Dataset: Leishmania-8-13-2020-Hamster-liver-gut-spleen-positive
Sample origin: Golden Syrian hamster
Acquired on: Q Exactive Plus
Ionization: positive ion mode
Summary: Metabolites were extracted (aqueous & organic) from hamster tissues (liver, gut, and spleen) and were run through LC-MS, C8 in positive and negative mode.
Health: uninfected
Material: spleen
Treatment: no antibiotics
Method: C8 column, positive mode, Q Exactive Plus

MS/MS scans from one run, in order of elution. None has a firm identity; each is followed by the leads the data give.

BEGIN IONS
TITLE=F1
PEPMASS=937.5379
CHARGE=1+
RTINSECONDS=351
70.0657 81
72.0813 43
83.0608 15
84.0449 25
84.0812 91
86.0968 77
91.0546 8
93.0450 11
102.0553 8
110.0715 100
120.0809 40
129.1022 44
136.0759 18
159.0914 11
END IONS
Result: By mass alone: 159.0914 C10H11N2+, 120.0809 C8H10N+, 110.0715 C5H8N3+, 102.0553 C4H8NO2+, 93.0450 C5H5N2+, 91.0546 C7H7+, 86.0968 C5H12N+, 84.0812 C5H10N+, 84.0449 C4H6NO+, 83.0608 C4H7N2+, 72.0813 C4H10N+, 70.0657 C4H8N+. Often a marker: 120.0809 (phenylalanine immonium), 110.0715 (histidine immonium), 86.0968 (leucine or isoleucine immonium); isomers are possible.

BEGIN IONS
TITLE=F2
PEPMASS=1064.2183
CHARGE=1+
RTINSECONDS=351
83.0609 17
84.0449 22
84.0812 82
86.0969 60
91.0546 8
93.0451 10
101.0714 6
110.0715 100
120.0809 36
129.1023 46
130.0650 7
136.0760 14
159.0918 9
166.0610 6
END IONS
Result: By mass alone: 159.0918 C10H11N2+, 130.0650 C9H8N+, 120.0809 C8H10N+, 110.0715 C5H8N3+, 101.0714 C4H9N2O+, 93.0451 C5H5N2+, 91.0546 C7H7+, 86.0969 C5H12N+, 84.0812 C5H10N+, 84.0449 C4H6NO+, 83.0609 C4H7N2+. Often a marker: 120.0809 (phenylalanine immonium), 110.0715 (histidine immonium), 84.0812 (lysine or pipecolate immonium); isomers are possible.

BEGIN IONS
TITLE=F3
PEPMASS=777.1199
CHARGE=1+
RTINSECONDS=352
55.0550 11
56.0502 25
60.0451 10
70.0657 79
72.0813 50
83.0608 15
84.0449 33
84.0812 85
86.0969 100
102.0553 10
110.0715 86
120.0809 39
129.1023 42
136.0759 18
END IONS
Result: By mass alone: 120.0809 C8H10N+, 110.0715 C5H8N3+, 102.0553 C4H8NO2+, 86.0969 C5H12N+, 84.0812 C5H10N+, 84.0449 C4H6NO+, 83.0608 C4H7N2+, 72.0813 C4H10N+, 70.0657 C4H8N+, 60.0451 C2H6NO+, 56.0502 C3H6N+, 55.0550 C4H7+. Often a marker: 120.0809 (phenylalanine immonium), 110.0715 (histidine immonium), 84.0812 (lysine or pipecolate immonium); isomers are possible.

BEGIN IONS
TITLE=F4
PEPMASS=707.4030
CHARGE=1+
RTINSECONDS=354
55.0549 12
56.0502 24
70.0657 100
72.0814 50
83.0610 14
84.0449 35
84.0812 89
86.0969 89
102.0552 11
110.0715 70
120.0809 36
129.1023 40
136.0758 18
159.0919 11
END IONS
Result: By mass alone: 159.0919 C10H11N2+, 120.0809 C8H10N+, 110.0715 C5H8N3+, 102.0552 C4H8NO2+, 86.0969 C5H12N+, 84.0812 C5H10N+, 84.0449 C4H6NO+, 83.0610 C4H7N2+, 72.0814 C4H10N+, 70.0657 C4H8N+, 56.0502 C3H6N+, 55.0549 C4H7+. Often a marker: 120.0809 (phenylalanine immonium), 110.0715 (histidine immonium), 84.0812 (lysine or pipecolate immonium); isomers are possible.

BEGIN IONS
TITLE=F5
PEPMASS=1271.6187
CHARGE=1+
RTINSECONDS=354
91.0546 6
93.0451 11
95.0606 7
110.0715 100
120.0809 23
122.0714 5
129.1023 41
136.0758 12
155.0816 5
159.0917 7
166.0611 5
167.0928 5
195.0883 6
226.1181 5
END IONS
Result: By mass alone: 159.0917 C10H11N2+, 122.0714 C6H8N3+, 120.0809 C8H10N+, 110.0715 C5H8N3+, 95.0606 C5H7N2+, 93.0451 C5H5N2+, 91.0546 C7H7+. Often a marker: 120.0809 (phenylalanine immonium), 110.0715 (histidine immonium); isomers are possible.

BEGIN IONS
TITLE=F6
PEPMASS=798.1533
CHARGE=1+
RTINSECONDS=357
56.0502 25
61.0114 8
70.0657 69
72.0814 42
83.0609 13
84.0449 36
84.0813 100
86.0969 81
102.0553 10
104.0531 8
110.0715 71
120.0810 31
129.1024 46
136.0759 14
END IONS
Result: By mass alone: 120.0810 C8H10N+, 110.0715 C5H8N3+, 102.0553 C4H8NO2+, 86.0969 C5H12N+, 84.0813 C5H10N+, 84.0449 C4H6NO+, 83.0609 C4H7N2+, 72.0814 C4H10N+, 70.0657 C4H8N+, 56.0502 C3H6N+. Often a marker: 120.0810 (phenylalanine immonium), 110.0715 (histidine immonium), 86.0969 (leucine or isoleucine immonium); isomers are possible.

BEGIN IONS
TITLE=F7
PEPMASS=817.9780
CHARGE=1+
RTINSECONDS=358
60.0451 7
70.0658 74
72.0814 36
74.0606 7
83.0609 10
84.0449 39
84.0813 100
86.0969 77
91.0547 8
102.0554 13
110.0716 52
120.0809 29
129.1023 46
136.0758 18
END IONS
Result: By mass alone: 120.0809 C8H10N+, 102.0554 C4H8NO2+, 91.0547 C7H7+, 86.0969 C5H12N+, 84.0813 C5H10N+, 84.0449 C4H6NO+, 83.0609 C4H7N2+, 74.0606 C3H8NO+, 72.0814 C4H10N+, 70.0658 C4H8N+, 60.0451 C2H6NO+. Often a marker: 120.0809 (phenylalanine immonium), 86.0969 (leucine or isoleucine immonium), 84.0813 (lysine or pipecolate immonium); isomers are possible.

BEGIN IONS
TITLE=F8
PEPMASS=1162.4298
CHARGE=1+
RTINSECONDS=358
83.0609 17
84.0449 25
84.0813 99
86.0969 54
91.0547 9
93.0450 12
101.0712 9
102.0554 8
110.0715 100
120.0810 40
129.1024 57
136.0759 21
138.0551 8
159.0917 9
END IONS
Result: By mass alone: 159.0917 C10H11N2+, 120.0810 C8H10N+, 110.0715 C5H8N3+, 102.0554 C4H8NO2+, 101.0712 C4H9N2O+, 93.0450 C5H5N2+, 91.0547 C7H7+, 86.0969 C5H12N+, 84.0813 C5H10N+, 84.0449 C4H6NO+, 83.0609 C4H7N2+. Often a marker: 120.0810 (phenylalanine immonium), 110.0715 (histidine immonium), 86.0969 (leucine or isoleucine immonium); isomers are possible.

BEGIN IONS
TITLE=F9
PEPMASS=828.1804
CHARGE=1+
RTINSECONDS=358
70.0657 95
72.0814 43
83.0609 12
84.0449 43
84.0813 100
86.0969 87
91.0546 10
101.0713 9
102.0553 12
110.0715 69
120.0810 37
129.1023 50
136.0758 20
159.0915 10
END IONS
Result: By mass alone: 159.0915 C10H11N2+, 120.0810 C8H10N+, 110.0715 C5H8N3+, 102.0553 C4H8NO2+, 101.0713 C4H9N2O+, 91.0546 C7H7+, 86.0969 C5H12N+, 84.0813 C5H10N+, 84.0449 C4H6NO+, 83.0609 C4H7N2+, 72.0814 C4H10N+, 70.0657 C4H8N+. Often a marker: 120.0810 (phenylalanine immonium), 110.0715 (histidine immonium), 84.0813 (lysine or pipecolate immonium); isomers are possible.

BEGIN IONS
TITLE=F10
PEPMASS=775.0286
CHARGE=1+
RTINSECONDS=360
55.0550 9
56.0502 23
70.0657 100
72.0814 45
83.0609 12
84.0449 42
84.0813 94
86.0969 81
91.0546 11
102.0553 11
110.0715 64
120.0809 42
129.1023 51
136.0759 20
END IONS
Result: By mass alone: 120.0809 C8H10N+, 110.0715 C5H8N3+, 102.0553 C4H8NO2+, 91.0546 C7H7+, 86.0969 C5H12N+, 84.0813 C5H10N+, 84.0449 C4H6NO+, 83.0609 C4H7N2+, 72.0814 C4H10N+, 70.0657 C4H8N+, 56.0502 C3H6N+, 55.0550 C4H7+. Often a marker: 120.0809 (phenylalanine immonium), 110.0715 (histidine immonium), 86.0969 (leucine or isoleucine immonium); isomers are possible.

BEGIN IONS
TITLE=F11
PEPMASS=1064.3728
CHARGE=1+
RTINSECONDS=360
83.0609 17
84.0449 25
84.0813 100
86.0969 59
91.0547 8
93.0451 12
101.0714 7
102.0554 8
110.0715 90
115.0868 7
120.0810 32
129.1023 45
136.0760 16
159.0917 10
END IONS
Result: By mass alone: 159.0917 C10H11N2+, 120.0810 C8H10N+, 115.0868 C5H11N2O+, 110.0715 C5H8N3+, 102.0554 C4H8NO2+, 101.0714 C4H9N2O+, 93.0451 C5H5N2+, 91.0547 C7H7+, 86.0969 C5H12N+, 84.0813 C5H10N+, 84.0449 C4H6NO+, 83.0609 C4H7N2+. Often a marker: 120.0810 (phenylalanine immonium), 110.0715 (histidine immonium), 86.0969 (leucine or isoleucine immonium); isomers are possible.

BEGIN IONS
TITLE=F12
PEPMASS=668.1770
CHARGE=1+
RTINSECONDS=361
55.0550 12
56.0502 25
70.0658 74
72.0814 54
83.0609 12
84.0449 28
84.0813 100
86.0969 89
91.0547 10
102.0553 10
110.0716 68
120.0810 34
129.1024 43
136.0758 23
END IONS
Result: By mass alone: 120.0810 C8H10N+, 102.0553 C4H8NO2+, 91.0547 C7H7+, 86.0969 C5H12N+, 84.0813 C5H10N+, 84.0449 C4H6NO+, 83.0609 C4H7N2+, 72.0814 C4H10N+, 70.0658 C4H8N+, 56.0502 C3H6N+, 55.0550 C4H7+. Often a marker: 120.0810 (phenylalanine immonium), 86.0969 (leucine or isoleucine immonium), 84.0813 (lysine or pipecolate immonium); isomers are possible.

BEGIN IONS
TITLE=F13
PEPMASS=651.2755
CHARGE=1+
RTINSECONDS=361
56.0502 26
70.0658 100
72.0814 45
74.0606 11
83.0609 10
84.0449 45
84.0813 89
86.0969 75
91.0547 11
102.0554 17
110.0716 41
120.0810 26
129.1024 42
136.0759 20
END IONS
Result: By mass alone: 120.0810 C8H10N+, 102.0554 C4H8NO2+, 91.0547 C7H7+, 86.0969 C5H12N+, 84.0813 C5H10N+, 84.0449 C4H6NO+, 83.0609 C4H7N2+, 74.0606 C3H8NO+, 72.0814 C4H10N+, 70.0658 C4H8N+, 56.0502 C3H6N+. Often a marker: 120.0810 (phenylalanine immonium), 86.0969 (leucine or isoleucine immonium), 84.0813 (lysine or pipecolate immonium); isomers are possible.

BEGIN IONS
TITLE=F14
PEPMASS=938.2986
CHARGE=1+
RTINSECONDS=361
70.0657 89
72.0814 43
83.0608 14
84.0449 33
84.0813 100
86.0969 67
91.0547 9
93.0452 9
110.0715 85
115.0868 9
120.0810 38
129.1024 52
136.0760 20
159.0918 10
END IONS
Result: By mass alone: 159.0918 C10H11N2+, 120.0810 C8H10N+, 115.0868 C5H11N2O+, 110.0715 C5H8N3+, 93.0452 C5H5N2+, 91.0547 C7H7+, 86.0969 C5H12N+, 84.0813 C5H10N+, 84.0449 C4H6NO+, 83.0608 C4H7N2+, 72.0814 C4H10N+, 70.0657 C4H8N+. Often a marker: 120.0810 (phenylalanine immonium), 110.0715 (histidine immonium), 86.0969 (leucine or isoleucine immonium); isomers are possible.

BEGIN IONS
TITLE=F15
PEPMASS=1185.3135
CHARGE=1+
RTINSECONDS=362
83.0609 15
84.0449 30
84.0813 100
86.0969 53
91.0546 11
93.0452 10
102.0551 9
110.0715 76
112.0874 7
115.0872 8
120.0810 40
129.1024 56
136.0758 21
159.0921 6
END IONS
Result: By mass alone: 159.0921 C10H11N2+, 120.0810 C8H10N+, 115.0872 C5H11N2O+, 110.0715 C5H8N3+, 102.0551 C4H8NO2+, 93.0452 C5H5N2+, 91.0546 C7H7+, 86.0969 C5H12N+, 84.0813 C5H10N+, 84.0449 C4H6NO+, 83.0609 C4H7N2+. Often a marker: 120.0810 (phenylalanine immonium), 110.0715 (histidine immonium), 86.0969 (leucine or isoleucine immonium); isomers are possible.

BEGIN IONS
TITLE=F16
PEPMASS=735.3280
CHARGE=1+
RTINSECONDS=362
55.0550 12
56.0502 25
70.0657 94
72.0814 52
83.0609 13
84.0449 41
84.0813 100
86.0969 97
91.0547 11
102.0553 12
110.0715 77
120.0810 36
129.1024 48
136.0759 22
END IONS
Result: By mass alone: 120.0810 C8H10N+, 110.0715 C5H8N3+, 102.0553 C4H8NO2+, 91.0547 C7H7+, 86.0969 C5H12N+, 84.0813 C5H10N+, 84.0449 C4H6NO+, 83.0609 C4H7N2+, 72.0814 C4H10N+, 70.0657 C4H8N+, 56.0502 C3H6N+, 55.0550 C4H7+. Often a marker: 120.0810 (phenylalanine immonium), 110.0715 (histidine immonium), 84.0813 (lysine or pipecolate immonium); isomers are possible. Formula candidates: C31H51N4O16+, score 0.48; C27H47N10O14+, score 0.14.

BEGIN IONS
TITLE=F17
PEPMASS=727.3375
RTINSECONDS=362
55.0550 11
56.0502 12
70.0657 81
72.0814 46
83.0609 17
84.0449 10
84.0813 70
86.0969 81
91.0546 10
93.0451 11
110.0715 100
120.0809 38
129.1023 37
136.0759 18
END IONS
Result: By mass alone: 120.0809 C8H10N+, 110.0715 C5H8N3+, 93.0451 C5H5N2+, 91.0546 C7H7+, 86.0969 C5H12N+, 84.0813 C5H10N+, 84.0449 C4H6NO+, 83.0609 C4H7N2+, 72.0814 C4H10N+, 70.0657 C4H8N+, 56.0502 C3H6N+, 55.0550 C4H7+. Often a marker: 120.0809 (phenylalanine immonium), 110.0715 (histidine immonium), 86.0969 (leucine or isoleucine immonium); isomers are possible.

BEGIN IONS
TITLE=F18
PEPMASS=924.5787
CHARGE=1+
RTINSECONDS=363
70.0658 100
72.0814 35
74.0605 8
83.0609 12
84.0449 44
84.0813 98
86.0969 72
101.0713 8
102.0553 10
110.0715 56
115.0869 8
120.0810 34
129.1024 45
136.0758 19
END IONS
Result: By mass alone: 120.0810 C8H10N+, 115.0869 C5H11N2O+, 110.0715 C5H8N3+, 102.0553 C4H8NO2+, 101.0713 C4H9N2O+, 86.0969 C5H12N+, 84.0813 C5H10N+, 84.0449 C4H6NO+, 83.0609 C4H7N2+, 74.0605 C3H8NO+, 72.0814 C4H10N+, 70.0658 C4H8N+. Often a marker: 120.0810 (phenylalanine immonium), 110.0715 (histidine immonium), 86.0969 (leucine or isoleucine immonium); isomers are possible.

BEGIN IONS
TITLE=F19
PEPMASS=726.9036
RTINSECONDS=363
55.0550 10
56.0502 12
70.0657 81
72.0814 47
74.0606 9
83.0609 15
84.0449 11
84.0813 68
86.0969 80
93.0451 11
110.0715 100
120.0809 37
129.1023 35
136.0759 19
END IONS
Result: By mass alone: 120.0809 C8H10N+, 110.0715 C5H8N3+, 93.0451 C5H5N2+, 86.0969 C5H12N+, 84.0813 C5H10N+, 84.0449 C4H6NO+, 83.0609 C4H7N2+, 74.0606 C3H8NO+, 72.0814 C4H10N+, 70.0657 C4H8N+, 56.0502 C3H6N+, 55.0550 C4H7+. Often a marker: 120.0809 (phenylalanine immonium), 110.0715 (histidine immonium), 86.0969 (leucine or isoleucine immonium); isomers are possible.

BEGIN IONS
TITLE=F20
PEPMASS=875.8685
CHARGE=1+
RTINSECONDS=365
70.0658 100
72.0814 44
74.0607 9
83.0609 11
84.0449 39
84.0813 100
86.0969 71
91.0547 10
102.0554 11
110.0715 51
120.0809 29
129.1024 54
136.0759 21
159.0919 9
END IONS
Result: By mass alone: 159.0919 C10H11N2+, 120.0809 C8H10N+, 110.0715 C5H8N3+, 102.0554 C4H8NO2+, 91.0547 C7H7+, 86.0969 C5H12N+, 84.0813 C5H10N+, 84.0449 C4H6NO+, 83.0609 C4H7N2+, 74.0607 C3H8NO+, 72.0814 C4H10N+, 70.0658 C4H8N+. Often a marker: 120.0809 (phenylalanine immonium), 110.0715 (histidine immonium), 86.0969 (leucine or isoleucine immonium); isomers are possible.

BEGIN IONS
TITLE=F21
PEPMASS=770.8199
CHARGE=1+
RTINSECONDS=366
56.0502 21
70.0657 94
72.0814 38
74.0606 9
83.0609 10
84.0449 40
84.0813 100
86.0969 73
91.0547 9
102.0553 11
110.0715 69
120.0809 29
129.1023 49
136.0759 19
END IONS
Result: By mass alone: 120.0809 C8H10N+, 110.0715 C5H8N3+, 102.0553 C4H8NO2+, 91.0547 C7H7+, 86.0969 C5H12N+, 84.0813 C5H10N+, 84.0449 C4H6NO+, 83.0609 C4H7N2+, 74.0606 C3H8NO+, 72.0814 C4H10N+, 70.0657 C4H8N+, 56.0502 C3H6N+. Often a marker: 120.0809 (phenylalanine immonium), 110.0715 (histidine immonium), 86.0969 (leucine or isoleucine immonium); isomers are possible.

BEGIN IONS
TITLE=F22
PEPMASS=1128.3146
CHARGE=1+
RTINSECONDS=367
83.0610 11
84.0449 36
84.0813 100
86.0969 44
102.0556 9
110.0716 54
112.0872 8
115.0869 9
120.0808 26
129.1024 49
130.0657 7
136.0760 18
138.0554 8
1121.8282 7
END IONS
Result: By mass alone: 138.0554 C7H8NO2+, 130.0657 C9H8N+, 120.0808 C8H10N+, 115.0869 C5H11N2O+, 102.0556 C4H8NO2+, 86.0969 C5H12N+, 84.0813 C5H10N+, 84.0449 C4H6NO+, 83.0610 C4H7N2+. Often a marker: 120.0808 (phenylalanine immonium), 86.0969 (leucine or isoleucine immonium), 84.0813 (lysine or pipecolate immonium); isomers are possible.

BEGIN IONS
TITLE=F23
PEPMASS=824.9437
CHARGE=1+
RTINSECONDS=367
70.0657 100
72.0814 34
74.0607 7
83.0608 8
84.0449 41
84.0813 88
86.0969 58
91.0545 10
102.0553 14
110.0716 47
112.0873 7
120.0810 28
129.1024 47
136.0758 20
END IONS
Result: By mass alone: 120.0810 C8H10N+, 102.0553 C4H8NO2+, 91.0545 C7H7+, 86.0969 C5H12N+, 84.0813 C5H10N+, 84.0449 C4H6NO+, 83.0608 C4H7N2+, 74.0607 C3H8NO+, 72.0814 C4H10N+, 70.0657 C4H8N+. Often a marker: 120.0810 (phenylalanine immonium), 86.0969 (leucine or isoleucine immonium), 84.0813 (lysine or pipecolate immonium); isomers are possible.

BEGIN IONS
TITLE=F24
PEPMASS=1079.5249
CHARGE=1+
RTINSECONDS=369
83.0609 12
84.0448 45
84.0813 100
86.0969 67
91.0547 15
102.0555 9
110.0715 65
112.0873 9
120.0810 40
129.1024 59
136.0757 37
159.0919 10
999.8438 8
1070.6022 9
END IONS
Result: By mass alone: 159.0919 C10H11N2+, 120.0810 C8H10N+, 110.0715 C5H8N3+, 102.0555 C4H8NO2+, 91.0547 C7H7+, 86.0969 C5H12N+, 84.0813 C5H10N+, 84.0448 C4H6NO+, 83.0609 C4H7N2+. Often a marker: 120.0810 (phenylalanine immonium), 110.0715 (histidine immonium), 86.0969 (leucine or isoleucine immonium); isomers are possible.

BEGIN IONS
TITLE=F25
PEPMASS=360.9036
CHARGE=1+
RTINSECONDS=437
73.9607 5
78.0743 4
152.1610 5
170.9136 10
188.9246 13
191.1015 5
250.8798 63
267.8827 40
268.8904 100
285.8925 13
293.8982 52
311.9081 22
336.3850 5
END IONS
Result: Reads as inorganic or metal-containing ion.
